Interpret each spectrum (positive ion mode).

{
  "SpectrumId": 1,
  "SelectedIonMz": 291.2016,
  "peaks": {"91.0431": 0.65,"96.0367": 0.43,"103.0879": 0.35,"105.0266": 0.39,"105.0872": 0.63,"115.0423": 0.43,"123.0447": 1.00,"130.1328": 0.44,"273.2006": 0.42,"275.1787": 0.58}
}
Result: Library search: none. Formula: undetermined. It comes off at 1331 s.

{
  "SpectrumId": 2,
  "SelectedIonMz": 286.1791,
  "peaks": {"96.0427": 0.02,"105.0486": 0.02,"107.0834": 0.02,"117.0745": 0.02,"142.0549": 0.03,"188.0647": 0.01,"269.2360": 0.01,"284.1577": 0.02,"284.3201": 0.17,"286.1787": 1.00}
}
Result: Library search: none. Formula: undetermined. It comes off at 1339 s.

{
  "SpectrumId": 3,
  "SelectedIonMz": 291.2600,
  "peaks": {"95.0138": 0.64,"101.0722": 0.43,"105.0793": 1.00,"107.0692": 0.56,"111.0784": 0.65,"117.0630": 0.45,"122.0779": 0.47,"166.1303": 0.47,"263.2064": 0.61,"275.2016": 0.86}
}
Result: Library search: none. Formula: undetermined. It comes off at 1348 s.

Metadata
Source: Niallia circulans
Mass spectrometer: micrOTOF-Q II
Preparation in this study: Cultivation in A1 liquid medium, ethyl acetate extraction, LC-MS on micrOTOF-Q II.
Medium: A1 liquid medium
Extract: ethyl acetate
Material: culture extract
Project: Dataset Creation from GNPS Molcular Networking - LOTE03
Tags: Marine, Bacteria
